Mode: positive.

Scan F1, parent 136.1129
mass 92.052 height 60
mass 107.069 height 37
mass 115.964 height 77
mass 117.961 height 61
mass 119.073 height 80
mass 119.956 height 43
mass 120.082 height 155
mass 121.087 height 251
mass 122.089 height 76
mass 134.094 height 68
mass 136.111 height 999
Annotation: Composition C9H14N+; not identified further. A better scan would help confirm this. Retention time: 661 s.

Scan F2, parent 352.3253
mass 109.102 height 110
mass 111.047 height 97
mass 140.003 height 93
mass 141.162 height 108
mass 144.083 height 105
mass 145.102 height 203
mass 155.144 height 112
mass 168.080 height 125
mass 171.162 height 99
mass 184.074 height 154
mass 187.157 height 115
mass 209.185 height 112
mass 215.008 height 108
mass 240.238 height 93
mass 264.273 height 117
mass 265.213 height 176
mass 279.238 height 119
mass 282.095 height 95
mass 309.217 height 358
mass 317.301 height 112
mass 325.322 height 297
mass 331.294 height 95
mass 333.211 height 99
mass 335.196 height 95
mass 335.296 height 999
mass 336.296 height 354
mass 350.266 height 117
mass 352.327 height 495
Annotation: Best ion formula, uncertain: C22H42NO2+. A better scan would help confirm this. Retention time: 669 s.

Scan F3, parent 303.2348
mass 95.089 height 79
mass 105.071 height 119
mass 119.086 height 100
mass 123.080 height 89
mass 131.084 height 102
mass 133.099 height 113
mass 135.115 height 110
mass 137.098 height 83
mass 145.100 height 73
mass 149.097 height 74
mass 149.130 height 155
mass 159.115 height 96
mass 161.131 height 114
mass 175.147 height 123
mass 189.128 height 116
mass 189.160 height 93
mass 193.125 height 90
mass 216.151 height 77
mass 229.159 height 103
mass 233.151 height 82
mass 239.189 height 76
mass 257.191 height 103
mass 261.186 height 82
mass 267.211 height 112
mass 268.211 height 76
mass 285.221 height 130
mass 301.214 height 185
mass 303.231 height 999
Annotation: Composition C20H31O2+; not identified further. Retention time: 669 s.
Peak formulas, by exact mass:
- 105.071 C8H9+ loss of C12H22O2
- 119.086 C9H11+ loss of C11H20O2
- 123.080 C8H11O+ loss of C12H20O
- 131.084 C10H11+ loss of C10H20O2
- 145.100 C11H13+ loss of C9H18O2
- 149.097 C10H13O+ loss of C10H18O
- 159.115 C12H15+ loss of C8H16O2
- 161.131 C12H17+ loss of C8H14O2
- 175.147 C13H19+ loss of C7H12O2
- 189.128 C13H17O+ loss of C7H14O
- 229.159 C16H21O+ loss of C4H10O
- 233.151 C15H21O2+ loss of C5H10
- 257.191 C18H25O+ loss of C2H6O
- 261.186 C17H25O2+ loss of C3H6
- 267.211 C20H27+ loss of 2 H2O
- 285.221 C20H29O+ loss of H2O
- 303.231 precursor

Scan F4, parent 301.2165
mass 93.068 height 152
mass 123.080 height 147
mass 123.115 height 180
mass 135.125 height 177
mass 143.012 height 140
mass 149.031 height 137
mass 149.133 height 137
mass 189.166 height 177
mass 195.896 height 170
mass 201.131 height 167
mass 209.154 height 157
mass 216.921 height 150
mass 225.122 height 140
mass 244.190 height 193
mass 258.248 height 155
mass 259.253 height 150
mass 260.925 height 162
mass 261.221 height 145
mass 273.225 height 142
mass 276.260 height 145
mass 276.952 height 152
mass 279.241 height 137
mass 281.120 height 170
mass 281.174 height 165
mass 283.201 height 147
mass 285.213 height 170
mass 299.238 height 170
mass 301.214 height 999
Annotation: Composition C18H30NaO2+; not identified further. This ion alone may not settle the call. Some main peaks are unassigned, so the spectrum may be mixed. Retention time: 672 s.

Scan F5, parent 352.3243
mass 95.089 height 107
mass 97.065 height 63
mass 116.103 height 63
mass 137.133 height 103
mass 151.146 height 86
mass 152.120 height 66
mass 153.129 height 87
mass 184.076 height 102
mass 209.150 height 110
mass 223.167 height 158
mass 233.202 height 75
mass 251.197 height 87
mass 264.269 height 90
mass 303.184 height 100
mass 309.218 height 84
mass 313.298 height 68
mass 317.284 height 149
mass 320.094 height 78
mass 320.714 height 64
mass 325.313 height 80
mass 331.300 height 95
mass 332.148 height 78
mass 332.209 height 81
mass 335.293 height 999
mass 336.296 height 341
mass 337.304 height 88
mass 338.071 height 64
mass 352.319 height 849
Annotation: Best ion formula, uncertain: C22H42NO2+. Retention time: 672 s.
Peak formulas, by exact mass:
- 97.065 C6H9O+
- 137.133 C10H17+
- 223.167 C14H23O2+ loss of C8H19N
- 264.269 C18H34N+ loss of C4H8O2
- 317.284 C22H37O+ loss of H2O + NH3
- 335.293 C22H39O2+ loss of NH3
- 352.319 precursor

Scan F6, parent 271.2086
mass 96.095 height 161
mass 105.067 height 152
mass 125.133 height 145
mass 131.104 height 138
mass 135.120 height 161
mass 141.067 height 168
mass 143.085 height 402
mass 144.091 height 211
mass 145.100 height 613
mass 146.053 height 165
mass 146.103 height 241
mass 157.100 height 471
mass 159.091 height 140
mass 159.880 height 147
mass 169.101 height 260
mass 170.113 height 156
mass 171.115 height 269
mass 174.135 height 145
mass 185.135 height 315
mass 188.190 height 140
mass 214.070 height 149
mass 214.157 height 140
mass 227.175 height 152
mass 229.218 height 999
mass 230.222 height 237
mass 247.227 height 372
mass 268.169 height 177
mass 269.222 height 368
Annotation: Best ion formula, uncertain: C19H27O+. A better scan would help confirm this. Some main peaks are unassigned, so the spectrum may be mixed. Retention time: 673 s.

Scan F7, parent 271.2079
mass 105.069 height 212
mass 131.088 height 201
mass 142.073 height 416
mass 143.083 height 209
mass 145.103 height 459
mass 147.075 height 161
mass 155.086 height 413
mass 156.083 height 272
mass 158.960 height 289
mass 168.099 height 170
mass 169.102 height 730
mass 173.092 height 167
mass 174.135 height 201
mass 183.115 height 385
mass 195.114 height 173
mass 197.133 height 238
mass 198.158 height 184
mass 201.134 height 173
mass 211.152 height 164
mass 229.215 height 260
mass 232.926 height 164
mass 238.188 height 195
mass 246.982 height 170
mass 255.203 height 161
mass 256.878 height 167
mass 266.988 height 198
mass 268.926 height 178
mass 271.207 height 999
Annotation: Best ion formula, uncertain: C19H27O+. A better scan would help confirm this. Some main peaks are unassigned, so the spectrum may be mixed. Retention time: 676 s.

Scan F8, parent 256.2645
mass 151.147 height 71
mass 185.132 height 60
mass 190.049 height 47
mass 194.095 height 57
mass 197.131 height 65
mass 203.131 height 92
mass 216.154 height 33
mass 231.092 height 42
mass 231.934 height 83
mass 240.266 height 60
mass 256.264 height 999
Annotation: Best ion formula, uncertain: C16H34NO+. A better scan would help confirm this. Retention time: 676 s.

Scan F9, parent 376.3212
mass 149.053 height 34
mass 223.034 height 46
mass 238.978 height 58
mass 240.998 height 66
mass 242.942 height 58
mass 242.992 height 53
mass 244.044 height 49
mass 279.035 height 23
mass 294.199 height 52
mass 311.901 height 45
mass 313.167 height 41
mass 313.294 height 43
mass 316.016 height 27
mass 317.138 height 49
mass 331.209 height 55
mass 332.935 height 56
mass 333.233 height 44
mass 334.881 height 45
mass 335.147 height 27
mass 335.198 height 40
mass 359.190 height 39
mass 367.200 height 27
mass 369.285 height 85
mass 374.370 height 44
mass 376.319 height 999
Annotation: Best ion formula, uncertain: C24H42NO2+. A better scan would help confirm this. Retention time: 703 s.

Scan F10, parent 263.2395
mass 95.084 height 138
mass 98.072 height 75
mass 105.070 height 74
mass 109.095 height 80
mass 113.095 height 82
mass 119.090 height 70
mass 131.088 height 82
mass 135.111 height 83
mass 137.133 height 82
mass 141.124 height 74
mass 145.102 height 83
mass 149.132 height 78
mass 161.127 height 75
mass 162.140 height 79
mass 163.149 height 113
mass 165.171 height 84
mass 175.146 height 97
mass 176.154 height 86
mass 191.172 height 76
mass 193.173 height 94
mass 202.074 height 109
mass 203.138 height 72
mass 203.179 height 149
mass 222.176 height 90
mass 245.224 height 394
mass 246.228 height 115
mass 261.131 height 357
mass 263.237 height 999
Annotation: Best ion formula, uncertain: C18H31O+. Retention time: 712 s.

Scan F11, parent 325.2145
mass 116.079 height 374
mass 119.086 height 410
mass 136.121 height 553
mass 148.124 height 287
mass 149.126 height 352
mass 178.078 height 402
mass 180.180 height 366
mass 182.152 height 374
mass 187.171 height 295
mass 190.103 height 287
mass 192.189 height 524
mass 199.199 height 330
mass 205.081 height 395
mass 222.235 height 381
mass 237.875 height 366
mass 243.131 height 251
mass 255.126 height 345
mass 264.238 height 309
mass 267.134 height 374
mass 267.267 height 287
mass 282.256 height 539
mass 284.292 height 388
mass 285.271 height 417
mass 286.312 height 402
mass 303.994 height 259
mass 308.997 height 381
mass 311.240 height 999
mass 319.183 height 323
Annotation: Best ion formula, uncertain: C20H30NaO2+. This ion alone may not settle the call. Retention time: 713 s.

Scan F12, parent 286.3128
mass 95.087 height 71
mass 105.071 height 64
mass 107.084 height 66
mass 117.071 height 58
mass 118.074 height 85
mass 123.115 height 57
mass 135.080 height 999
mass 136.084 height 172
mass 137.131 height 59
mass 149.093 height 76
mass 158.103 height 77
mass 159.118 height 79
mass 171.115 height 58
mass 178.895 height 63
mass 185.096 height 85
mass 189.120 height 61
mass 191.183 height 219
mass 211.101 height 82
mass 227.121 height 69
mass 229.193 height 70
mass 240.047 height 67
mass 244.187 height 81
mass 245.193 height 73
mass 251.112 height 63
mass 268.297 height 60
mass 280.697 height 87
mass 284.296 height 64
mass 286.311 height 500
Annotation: Best ion formula, uncertain: C18H40NO+. A better scan would help confirm this. Retention time: 717 s.

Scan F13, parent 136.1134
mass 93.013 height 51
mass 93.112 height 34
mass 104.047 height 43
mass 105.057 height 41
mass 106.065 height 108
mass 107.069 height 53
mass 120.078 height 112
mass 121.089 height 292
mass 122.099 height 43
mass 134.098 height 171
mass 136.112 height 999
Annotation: Composition C9H14N+; not identified further. Retention time: 722 s.

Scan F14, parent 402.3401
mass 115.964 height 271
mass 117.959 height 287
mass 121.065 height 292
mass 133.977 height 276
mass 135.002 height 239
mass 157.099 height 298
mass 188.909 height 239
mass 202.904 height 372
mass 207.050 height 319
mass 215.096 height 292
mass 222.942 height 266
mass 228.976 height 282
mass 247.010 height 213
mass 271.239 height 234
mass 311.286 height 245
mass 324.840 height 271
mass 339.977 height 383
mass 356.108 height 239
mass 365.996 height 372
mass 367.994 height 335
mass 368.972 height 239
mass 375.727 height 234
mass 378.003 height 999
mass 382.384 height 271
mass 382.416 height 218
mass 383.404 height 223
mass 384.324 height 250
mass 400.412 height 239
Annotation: Best ion formula, uncertain: C26H44NO2+. A better scan would help confirm this. Some main peaks are unassigned, so the spectrum may be mixed. Retention time: 730 s.

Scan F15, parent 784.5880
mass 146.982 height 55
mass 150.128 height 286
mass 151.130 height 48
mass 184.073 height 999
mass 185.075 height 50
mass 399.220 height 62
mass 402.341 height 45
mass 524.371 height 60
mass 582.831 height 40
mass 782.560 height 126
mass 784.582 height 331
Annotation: Likely formula C44H82NO8P ([M+H]+, ion C44H83NO8P+). Class: Glycerophospholipids. Retention time: 734 s.
Peak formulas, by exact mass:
- 150.128 C10H16N+
- 524.371 C26H55NO7P+
- 784.582 precursor

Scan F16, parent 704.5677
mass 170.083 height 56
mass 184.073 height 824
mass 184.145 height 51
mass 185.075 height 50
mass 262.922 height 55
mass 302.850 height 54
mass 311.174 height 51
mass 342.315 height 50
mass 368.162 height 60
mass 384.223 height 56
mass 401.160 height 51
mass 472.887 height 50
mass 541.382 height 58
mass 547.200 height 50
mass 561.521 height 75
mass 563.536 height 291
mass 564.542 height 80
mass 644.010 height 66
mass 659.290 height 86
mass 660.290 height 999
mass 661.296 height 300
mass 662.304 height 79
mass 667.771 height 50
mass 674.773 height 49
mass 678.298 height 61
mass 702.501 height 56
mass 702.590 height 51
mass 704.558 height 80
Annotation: Best ion formula, uncertain: C39H79NO7P+. A better scan would help confirm this. Retention time: 734 s.

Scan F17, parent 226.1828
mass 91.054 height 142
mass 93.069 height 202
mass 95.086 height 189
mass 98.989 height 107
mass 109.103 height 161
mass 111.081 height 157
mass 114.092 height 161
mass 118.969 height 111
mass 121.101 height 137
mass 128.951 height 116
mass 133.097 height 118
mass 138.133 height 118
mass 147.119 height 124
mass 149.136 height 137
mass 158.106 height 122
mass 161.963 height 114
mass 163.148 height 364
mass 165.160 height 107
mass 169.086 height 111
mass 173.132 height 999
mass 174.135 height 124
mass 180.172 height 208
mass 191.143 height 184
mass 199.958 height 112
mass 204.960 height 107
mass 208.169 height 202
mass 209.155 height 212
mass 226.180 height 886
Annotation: Best ion formula, uncertain: C13H24NO2+. Retention time: 738 s.
Peak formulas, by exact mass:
- 91.054 C7H7+ loss of C6H17NO2
- 93.069 C7H9+ loss of C6H15NO2
- 95.086 C7H11+ loss of C6H13NO2
- 109.103 C8H13+ loss of C5H11NO2
- 111.081 C7H11O+ loss of C6H13NO
- 114.092 C6H12NO+ loss of C7H12O
- 121.101 C9H13+ loss of C4H11NO2
- 163.148 C12H19+ loss of CH5NO2
- 173.132 C13H17+ loss of 2 H2O + NH3
- 191.143 C13H19O+ loss of H2O + NH3
- 208.169 C13H22NO+ loss of H2O
- 209.155 C13H21O2+ loss of NH3
- 226.180 precursor

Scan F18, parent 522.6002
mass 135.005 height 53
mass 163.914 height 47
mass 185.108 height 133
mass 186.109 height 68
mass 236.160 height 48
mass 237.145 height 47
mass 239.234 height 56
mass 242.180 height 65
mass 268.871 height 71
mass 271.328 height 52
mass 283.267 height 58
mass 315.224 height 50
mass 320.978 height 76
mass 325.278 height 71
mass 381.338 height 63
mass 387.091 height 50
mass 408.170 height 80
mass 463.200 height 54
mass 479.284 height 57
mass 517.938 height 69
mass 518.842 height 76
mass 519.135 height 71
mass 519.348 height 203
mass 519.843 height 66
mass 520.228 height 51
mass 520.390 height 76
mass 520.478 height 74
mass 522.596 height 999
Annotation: Best ion formula, uncertain: C36H76N+. A better scan would help confirm this. Retention time: 739 s.

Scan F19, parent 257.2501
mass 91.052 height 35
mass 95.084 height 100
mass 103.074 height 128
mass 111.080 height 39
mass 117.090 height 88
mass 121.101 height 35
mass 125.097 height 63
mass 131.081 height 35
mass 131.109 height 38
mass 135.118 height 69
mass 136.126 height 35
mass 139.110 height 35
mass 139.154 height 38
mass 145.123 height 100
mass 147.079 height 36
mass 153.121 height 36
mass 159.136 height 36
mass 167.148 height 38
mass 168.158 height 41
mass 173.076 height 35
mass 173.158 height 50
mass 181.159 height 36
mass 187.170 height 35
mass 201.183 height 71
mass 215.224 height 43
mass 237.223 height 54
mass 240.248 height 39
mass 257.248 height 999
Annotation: Best ion formula, uncertain: C16H33O2+. Retention time: 741 s.

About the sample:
Species: Veillonella oral taxon 158
Acquired on: maXis
Sample metadata: material: biofilm extract
Title: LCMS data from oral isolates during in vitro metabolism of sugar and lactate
